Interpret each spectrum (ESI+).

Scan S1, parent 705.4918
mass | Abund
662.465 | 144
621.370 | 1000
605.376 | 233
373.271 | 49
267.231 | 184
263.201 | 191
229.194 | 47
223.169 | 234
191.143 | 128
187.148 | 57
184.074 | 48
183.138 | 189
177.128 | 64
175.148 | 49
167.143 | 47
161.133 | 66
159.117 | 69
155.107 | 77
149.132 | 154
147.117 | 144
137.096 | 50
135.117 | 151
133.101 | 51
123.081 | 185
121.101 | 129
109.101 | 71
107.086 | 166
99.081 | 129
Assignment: Fragments with one fitting formula: 161.133 C12H17+, 135.117 C10H15+, 121.101 C9H13+, 109.101 C8H13+, 107.086 C8H11+, 99.081 C6H11O+. No confident formula. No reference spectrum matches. RT = 16.2 min

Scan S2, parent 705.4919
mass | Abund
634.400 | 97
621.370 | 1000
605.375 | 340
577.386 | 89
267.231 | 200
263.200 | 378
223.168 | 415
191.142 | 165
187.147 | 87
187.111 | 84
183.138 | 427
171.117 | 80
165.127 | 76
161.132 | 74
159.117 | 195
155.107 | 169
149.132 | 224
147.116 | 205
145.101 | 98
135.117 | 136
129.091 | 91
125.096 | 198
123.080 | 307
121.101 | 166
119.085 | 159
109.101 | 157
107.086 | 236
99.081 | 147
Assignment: Fragments with one fitting formula: 161.132 C12H17+, 145.101 C11H13+, 135.117 C10H15+, 121.101 C9H13+, 119.085 C9H11+, 109.101 C8H13+, 107.086 C8H11+, 99.081 C6H11O+. No confident formula. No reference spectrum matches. RT = 16.2 min

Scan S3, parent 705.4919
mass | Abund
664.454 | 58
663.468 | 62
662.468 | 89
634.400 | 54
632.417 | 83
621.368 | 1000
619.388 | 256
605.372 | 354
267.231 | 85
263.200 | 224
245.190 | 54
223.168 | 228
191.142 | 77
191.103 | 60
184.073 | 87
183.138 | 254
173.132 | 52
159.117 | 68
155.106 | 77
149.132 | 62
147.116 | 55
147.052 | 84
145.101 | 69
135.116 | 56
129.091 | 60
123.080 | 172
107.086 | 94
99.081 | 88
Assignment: Fragments with one fitting formula: 173.132 C13H17+, 145.101 C11H13+, 107.086 C8H11+, 99.081 C6H11O+. No confident formula. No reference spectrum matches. RT = 16.2 min

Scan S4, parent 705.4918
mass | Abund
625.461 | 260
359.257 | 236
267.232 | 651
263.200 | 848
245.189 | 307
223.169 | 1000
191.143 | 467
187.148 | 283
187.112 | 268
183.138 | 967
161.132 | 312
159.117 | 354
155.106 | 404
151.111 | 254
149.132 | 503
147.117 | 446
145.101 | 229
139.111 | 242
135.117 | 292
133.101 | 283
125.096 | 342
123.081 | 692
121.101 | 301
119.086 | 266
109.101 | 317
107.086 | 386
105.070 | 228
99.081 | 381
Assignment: Fragments with one fitting formula: 159.117 C12H15+, 149.132 C11H17+, 147.117 C11H15+, 145.101 C11H13+, 135.117 C10H15+, 121.101 C9H13+, 119.086 C9H11+, 109.101 C8H13+, 107.086 C8H11+, 105.070 C8H9+, 99.081 C6H11O+. No confident formula. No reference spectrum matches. RT = 16.1 min

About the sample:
Species: Theonella swinhoei
Acquired on: Q Exactive
Preparation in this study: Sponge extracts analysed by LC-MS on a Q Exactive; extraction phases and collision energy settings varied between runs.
Title: Theonella swinhoei (white chemotype)
Repository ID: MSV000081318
